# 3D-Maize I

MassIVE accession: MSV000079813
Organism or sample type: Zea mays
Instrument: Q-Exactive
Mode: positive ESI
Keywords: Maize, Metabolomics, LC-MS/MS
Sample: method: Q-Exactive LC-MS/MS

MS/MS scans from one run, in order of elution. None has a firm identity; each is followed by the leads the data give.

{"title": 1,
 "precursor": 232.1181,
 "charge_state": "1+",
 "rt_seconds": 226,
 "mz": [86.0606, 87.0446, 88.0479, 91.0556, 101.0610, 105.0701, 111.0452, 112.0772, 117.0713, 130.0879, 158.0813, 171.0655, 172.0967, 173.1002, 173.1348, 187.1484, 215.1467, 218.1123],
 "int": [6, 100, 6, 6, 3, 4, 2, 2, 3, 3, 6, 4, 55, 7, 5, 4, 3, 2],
 "ann": ["C4H8NO+", "C4H7O2+", "", "", "", "", "", "", "", "", "C7H12NO3+ loss of C3H6O2", "C8H11O4+ loss of C2H7NO", "C8H14NO3+ loss of C2H4O2", "", "", "", "", ""]}
[M+H]+ of C10H17NO5; best candidate, uncertain: 2-[acetyl(2-acetyloxyethyl)amino]ethyl acetate, CC(=O)OCCN(CCOC(C)=O)C(C)=O. Likely class: Carboxylic acids and derivatives.
Chance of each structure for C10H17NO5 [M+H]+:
- 2-[acetyl(2-acetyloxyethyl)amino]ethyl acetate, CC(=O)OCCN(CCOC(C)=O)C(C)=O: 0.51
- none of these: 0.49

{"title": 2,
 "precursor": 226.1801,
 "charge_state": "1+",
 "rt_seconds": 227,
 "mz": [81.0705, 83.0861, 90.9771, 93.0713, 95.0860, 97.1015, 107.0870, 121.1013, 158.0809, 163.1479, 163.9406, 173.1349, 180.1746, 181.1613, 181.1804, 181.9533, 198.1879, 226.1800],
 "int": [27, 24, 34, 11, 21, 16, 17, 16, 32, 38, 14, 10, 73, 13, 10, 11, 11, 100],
 "ann": ["C6H9+", "C6H11+", "", "", "C7H11+", "C7H13+", "", "C9H13+", "", "C12H19+ loss of CH5NO2", "", "", "C12H22N+ loss of CH2O2", "", "", "", "", "precursor"]}
Ion formula C13H24NO2+; adduct and structure open. A better scan would help confirm this.

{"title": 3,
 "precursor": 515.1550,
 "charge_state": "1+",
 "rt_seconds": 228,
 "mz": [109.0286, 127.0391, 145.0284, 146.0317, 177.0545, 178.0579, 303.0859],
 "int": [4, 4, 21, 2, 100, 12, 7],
 "ann": ["C6H5O2+", "C6H7O3+", "C9H5O2+", "", "C10H9O3+", "", ""]}
C26H27O11+; most likely C26H26O11 as [M+H]+. No structure assigned. Likely class: Cinnamic acids and derivatives.
Chance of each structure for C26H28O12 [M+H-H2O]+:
- COc1cc(C=CC(=O)OC2C(O)C(O)C(O)C(OC(=O)C=Cc3ccc(O)c(OC)c3)C2O)ccc1O: 0.09
- COc1cc(C=CC(=O)OC2C(O)C(O)C(OC(=O)C=Cc3ccc(O)c(OC)c3)C(O)C2O)ccc1O: 0.06
- none of these: 0.85

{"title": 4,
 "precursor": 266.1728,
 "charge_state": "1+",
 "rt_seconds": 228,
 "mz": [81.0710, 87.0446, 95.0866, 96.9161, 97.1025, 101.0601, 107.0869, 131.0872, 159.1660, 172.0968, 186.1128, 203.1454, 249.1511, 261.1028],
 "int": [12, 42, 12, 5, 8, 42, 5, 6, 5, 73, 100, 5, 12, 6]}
Fragments with one fitting formula: 101.0601 C5H9O2+, 87.0446 C4H7O2+.

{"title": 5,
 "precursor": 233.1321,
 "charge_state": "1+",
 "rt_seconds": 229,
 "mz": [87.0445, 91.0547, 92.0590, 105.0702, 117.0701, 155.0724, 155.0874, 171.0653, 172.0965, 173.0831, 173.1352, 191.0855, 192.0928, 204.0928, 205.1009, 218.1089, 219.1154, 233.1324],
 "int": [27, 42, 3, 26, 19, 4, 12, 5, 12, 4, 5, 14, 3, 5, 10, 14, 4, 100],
 "ann": ["", "C7H7+", "", "C8H9+", "C9H9+", "", "", "", "", "", "", "C15H11+ loss of C3H6", "", "", "C16H13+ loss of C2H4", "C17H14+•", "", "precursor"]}
Tentative composition C18H17+. The call may need more than this one scan.

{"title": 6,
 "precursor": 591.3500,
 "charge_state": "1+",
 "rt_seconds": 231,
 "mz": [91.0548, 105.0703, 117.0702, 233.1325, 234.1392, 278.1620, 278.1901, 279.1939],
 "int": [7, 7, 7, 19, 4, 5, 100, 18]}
Fragments with one fitting formula: 117.0702 C9H9+, 105.0703 C8H9+, 91.0548 C7H7+.

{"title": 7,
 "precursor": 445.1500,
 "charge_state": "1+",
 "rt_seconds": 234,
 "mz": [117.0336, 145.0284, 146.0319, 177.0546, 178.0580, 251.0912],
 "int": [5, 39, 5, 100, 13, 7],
 "ann": ["C8H5O+", "C9H5O2+", "", "C10H9O3+", "", "C13H15O5+"]}
[M+H]+ of C23H24O9; best candidate, uncertain: Diferuloyl glycerol, COc1cc(C=CC(=O)OCC(O)COC(=O)C=Cc2ccc(O)c(OC)c2)ccc1O. Likely class: Cinnamic acids and derivatives.
Chance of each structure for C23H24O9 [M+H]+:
- Diferuloyl glycerol, COc1cc(C=CC(=O)OCC(O)COC(=O)C=Cc2ccc(O)c(OC)c2)ccc1O: 0.61
- 1,2-diferuloyl-glycerol, COc1cc(C=CC(=O)OCC(CO)OC(=O)C=Cc2ccc(O)c(OC)c2)ccc1O: 0.26
- none of these: 0.13

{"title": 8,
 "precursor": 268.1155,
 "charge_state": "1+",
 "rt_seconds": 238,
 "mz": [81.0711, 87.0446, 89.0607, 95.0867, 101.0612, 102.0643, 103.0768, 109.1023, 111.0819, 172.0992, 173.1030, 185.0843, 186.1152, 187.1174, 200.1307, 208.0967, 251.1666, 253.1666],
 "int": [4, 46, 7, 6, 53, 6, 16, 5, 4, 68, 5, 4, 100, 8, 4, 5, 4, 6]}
Ion formula C11H19NNaO5+; adduct and structure open. Another ion of the same compound would help confirm this. Much of the strong signal is not assigned to this ion.

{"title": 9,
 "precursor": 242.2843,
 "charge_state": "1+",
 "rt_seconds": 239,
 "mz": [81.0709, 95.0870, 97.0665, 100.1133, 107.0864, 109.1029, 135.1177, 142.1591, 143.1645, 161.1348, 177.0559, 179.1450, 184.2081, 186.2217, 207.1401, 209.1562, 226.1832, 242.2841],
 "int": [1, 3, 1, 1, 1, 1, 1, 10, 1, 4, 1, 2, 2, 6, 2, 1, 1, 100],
 "ann": ["", "", "", "C6H14N+", "", "", "", "C9H20N+", "", "", "", "", "", "C12H28N+ loss of C4H8", "", "", "", "precursor"]}
Ion formula C16H36N+; adduct and structure open. Likely class: Organonitrogen compounds. A better scan would help confirm this.

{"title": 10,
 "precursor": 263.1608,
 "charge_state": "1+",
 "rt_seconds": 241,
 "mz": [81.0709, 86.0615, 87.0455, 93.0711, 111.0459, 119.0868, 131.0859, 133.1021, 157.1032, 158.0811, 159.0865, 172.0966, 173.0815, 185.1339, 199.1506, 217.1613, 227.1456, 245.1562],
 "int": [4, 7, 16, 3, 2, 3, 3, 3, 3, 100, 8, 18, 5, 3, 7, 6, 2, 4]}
Tentative composition C14H24NaO3+. The call may need more than this one scan. Much of the strong signal is not assigned to this ion.

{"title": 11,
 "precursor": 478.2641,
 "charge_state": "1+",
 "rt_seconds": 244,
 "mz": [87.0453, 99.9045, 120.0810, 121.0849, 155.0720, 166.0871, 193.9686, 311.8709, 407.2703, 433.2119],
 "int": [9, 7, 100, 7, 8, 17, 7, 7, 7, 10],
 "ann": ["", "", "", "", "", "C9H12NO2+", "", "", "", ""]}
Tentative composition C22H40NO10+. The call may need more than this one scan.

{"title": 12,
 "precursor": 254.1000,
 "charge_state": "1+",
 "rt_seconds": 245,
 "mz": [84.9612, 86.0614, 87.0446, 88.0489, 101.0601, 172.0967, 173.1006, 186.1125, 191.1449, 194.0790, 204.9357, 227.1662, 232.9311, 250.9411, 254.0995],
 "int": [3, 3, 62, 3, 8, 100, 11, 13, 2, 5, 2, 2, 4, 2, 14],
 "ann": ["", "", "C4H7O2+", "", "C5H9O2+", "C8H14NO3+ loss of C2H3NaO2", "", "C9H16NO3+ loss of CHNaO2", "", "C8H13NNaO3+ loss of C2H4O2", "", "", "", "", "precursor"]}
[M+Na]+ of C10H17NO5; best candidate, uncertain: 2-[acetyl(2-acetyloxyethyl)amino]ethyl acetate, CC(=O)OCCN(CCOC(C)=O)C(C)=O. Likely class: Carboxylic acids and derivatives.
Chance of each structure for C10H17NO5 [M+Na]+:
- 2-[acetyl(2-acetyloxyethyl)amino]ethyl acetate, CC(=O)OCCN(CCOC(C)=O)C(C)=O: 0.64
- none of these: 0.36

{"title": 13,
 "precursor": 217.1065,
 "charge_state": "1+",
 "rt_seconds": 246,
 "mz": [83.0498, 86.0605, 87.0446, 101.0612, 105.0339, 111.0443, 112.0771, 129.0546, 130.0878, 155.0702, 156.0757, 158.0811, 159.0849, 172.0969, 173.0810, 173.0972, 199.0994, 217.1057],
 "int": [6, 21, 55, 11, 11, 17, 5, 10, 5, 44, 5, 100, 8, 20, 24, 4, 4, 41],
 "ann": ["C5H7O+", "C4H8NO+", "", "", "C7H5O+", "", "", "", "", "", "", "C8H11N2Na+•", "", "", "C7H10N4Na+ loss of C2H4O", "", "", "precursor"]}
[M+Na]+ of C9H14N4O; best candidate, uncertain: Azimexon, CC(C)(N1CC1C#N)N1CC1C(N)=O. The call may need more than this one scan.
Chance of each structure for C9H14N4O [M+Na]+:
- Azimexon, CC(C)(N1CC1C#N)N1CC1C(N)=O: 0.50
- none of these: 0.50

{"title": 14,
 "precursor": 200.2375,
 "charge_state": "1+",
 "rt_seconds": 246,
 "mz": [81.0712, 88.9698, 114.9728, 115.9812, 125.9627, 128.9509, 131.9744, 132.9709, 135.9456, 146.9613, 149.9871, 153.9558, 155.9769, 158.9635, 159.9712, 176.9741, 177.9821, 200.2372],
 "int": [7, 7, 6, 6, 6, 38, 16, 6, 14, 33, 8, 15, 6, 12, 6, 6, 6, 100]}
Tentative composition C13H30N+. A better scan would help confirm this. Much of the strong signal is not assigned to this ion.

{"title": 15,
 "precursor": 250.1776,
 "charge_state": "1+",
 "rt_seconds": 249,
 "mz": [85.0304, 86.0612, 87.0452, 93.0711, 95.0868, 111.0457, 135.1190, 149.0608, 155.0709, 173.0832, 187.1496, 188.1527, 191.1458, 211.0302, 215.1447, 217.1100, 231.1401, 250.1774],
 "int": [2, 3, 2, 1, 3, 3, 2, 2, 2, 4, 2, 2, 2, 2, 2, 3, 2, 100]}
Ion formula C13H25NNaO2+; adduct and structure open. Another ion of the same compound would help confirm this.

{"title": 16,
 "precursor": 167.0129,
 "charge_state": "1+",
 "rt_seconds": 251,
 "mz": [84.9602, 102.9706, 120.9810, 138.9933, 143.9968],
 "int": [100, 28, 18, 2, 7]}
Likely inorganic or metal-containing ion.

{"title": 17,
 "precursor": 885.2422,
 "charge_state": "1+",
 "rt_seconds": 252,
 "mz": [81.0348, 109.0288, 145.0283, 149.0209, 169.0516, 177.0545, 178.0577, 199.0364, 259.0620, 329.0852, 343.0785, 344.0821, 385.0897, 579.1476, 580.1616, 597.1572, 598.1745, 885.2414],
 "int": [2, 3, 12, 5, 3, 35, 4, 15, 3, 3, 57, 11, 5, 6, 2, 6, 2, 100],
 "ann": ["", "C6H5O2+", "C9H5O2+", "C6H6NaO3+", "", "C10H9O3+", "", "C10H8NaO3+", "", "C12H18NaO9+", "C16H16NaO7+", "", "C18H18NaO8+", "C28H28NaO12+", "", "", "", "precursor"]}
[M+Na]+ of C40H46O21; a weak lead is COc1cc(C=CC(=O)OCC2OC(COC(C)=O)(OC3OC(COC(C)=O)C(O)C(OC(C)=O)C3OC(C)=O)C(OC(=O)C=Cc3ccc(O)c(OC)c3)C2O)ccc1O or something close to it. Likely class: Carboxylic acids and derivatives.
Chance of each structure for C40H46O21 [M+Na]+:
- COc1cc(C=CC(=O)OCC2OC(COC(C)=O)(OC3OC(COC(C)=O)C(OC(C)=O)C(O)C3OC(C)=O)C(OC(=O)C=Cc3ccc(O)c(OC)c3)C2O)ccc1O: 0.30
- COc1cc(C=CC(=O)OCC2OC(COC(C)=O)(OC3OC(COC(C)=O)C(O)C(OC(C)=O)C3OC(C)=O)C(OC(=O)C=Cc3ccc(O)c(OC)c3)C2O)ccc1O: 0.19
- COc1cc(C=CC(=O)OCC2OC(COC(C)=O)(OC3OC(COC(C)=O)C(OC(C)=O)C(OC(C)=O)C3O)C(OC(=O)C=Cc3ccc(O)c(OC)c3)C2O)ccc1O: 0.12
- COc1cc(C=CC(=O)OCC2OC(CO)(OC3OC(COC(C)=O)C(OC(C)=O)C(OC(C)=O)C3OC(C)=O)C(OC(=O)C=Cc3ccc(O)c(OC)c3)C2O)ccc1O: 0.06
- none of these: 0.33

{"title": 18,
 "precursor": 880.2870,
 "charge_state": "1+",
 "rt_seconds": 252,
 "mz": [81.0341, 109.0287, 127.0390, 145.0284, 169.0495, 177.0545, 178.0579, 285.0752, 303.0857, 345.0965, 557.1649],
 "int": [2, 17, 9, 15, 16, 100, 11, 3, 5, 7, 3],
 "ann": ["", "C6H5O2+", "C6H7O3+", "C9H5O2+", "C8H9O4+", "C10H9O3+", "", "", "", "", ""]}
[M+NH4]+ of C40H46O21; a weak lead is COc1cc(C=CC(=O)OCC2OC(COC(C)=O)(OC3OC(COC(C)=O)C(O)C(OC(C)=O)C3OC(C)=O)C(OC(=O)C=Cc3ccc(O)c(OC)c3)C2O)ccc1O or something close to it. Likely class: Carboxylic acids and derivatives.
Chance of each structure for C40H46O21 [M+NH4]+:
- COc1cc(C=CC(=O)OCC2OC(COC(C)=O)(OC3OC(COC(C)=O)C(OC(C)=O)C(O)C3OC(C)=O)C(OC(=O)C=Cc3ccc(O)c(OC)c3)C2O)ccc1O: 0.30
- COc1cc(C=CC(=O)OCC2OC(COC(C)=O)(OC3OC(COC(C)=O)C(O)C(OC(C)=O)C3OC(C)=O)C(OC(=O)C=Cc3ccc(O)c(OC)c3)C2O)ccc1O: 0.19
- COc1cc(C=CC(=O)OCC2OC(COC(C)=O)(OC3OC(COC(C)=O)C(OC(C)=O)C(OC(C)=O)C3O)C(OC(=O)C=Cc3ccc(O)c(OC)c3)C2O)ccc1O: 0.09
- none of these: 0.42

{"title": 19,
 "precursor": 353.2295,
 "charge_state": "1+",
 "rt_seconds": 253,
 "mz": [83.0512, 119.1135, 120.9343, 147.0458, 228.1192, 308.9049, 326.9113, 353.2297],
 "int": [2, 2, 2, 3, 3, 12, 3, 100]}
Tentative composition C18H34NaO5+. Another ion of the same compound would help confirm this.

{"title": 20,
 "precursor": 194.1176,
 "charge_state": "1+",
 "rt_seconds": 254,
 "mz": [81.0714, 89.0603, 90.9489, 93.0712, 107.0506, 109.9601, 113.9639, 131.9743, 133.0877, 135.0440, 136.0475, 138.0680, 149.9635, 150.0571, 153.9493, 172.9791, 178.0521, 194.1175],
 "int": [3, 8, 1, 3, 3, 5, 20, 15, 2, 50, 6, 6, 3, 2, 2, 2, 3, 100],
 "ann": ["", "", "", "", "", "", "", "", "", "C8H7O2+ loss of C3H9N", "", "C8H10O2+•", "", "", "", "", "", "precursor"]}
Tentative composition C11H16NO2+.
Chance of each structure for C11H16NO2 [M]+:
- (4-carboxyphenyl)methyl-trimethylazanium, C[N+](C)(C)Cc1ccc(C(=O)O)cc1: 0.24
- none of these: 0.76

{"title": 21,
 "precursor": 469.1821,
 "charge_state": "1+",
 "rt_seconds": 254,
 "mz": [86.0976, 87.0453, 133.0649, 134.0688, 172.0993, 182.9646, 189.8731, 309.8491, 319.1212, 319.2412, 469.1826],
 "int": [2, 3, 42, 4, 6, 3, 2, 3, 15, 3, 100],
 "ann": ["", "", "C9H9O+", "", "", "", "", "", "", "", "precursor"]}
Tentative composition C24H30NaO8+. A better scan would help confirm this.

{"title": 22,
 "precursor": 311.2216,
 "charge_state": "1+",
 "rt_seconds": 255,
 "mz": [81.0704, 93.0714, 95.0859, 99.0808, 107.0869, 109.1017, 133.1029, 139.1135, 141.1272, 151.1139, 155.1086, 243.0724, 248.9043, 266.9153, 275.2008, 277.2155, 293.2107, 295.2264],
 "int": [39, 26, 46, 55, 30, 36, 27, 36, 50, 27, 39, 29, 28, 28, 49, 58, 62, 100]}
Ion formula C18H31O4+; adduct and structure open.

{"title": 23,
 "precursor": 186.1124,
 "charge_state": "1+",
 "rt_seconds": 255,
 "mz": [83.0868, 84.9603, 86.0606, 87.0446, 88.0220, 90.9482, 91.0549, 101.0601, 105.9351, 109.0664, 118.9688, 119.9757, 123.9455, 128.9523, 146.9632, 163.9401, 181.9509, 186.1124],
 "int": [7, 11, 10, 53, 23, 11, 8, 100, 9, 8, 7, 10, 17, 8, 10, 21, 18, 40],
 "ann": ["", "", "C4H8NO+", "C4H7O2+ loss of C5H9NO", "", "", "C7H7+ loss of C2H9NO3", "C5H9O2+ loss of C4H7NO", "", "", "", "", "", "", "", "", "", "precursor"]}
Tentative composition C9H16NO3+.

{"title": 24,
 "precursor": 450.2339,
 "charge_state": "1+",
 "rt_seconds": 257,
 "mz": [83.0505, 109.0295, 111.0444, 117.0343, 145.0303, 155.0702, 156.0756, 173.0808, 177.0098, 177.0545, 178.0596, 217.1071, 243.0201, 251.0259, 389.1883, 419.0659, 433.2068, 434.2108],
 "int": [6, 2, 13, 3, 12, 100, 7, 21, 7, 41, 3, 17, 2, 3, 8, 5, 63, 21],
 "ann": ["", "", "C6H7O2+", "", "", "C8H11O3+", "", "C8H13O4+", "", "C10H9O3+", "", "C10H17O5+", "", "", "", "", "C20H33O10+ loss of NH3", ""]}
Tentative composition C20H36NO10+.

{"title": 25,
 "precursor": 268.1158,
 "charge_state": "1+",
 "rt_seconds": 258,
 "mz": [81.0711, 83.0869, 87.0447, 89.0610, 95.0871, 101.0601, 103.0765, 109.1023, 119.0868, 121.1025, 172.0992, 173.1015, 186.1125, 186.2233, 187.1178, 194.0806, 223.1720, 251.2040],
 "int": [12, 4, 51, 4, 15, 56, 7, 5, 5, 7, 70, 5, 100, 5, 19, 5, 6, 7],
 "ann": ["C6H9+", "", "C4H7O2+", "C4H9O2+", "", "C5H9O2+", "C5H11O2+", "C8H13+", "C9H11+", "C9H13+", "", "", "C9H16NO3+ loss of C2H3NaO2", "", "", "", "", ""]}
Tentative composition C11H19NNaO5+. Another ion of the same compound would help confirm this.
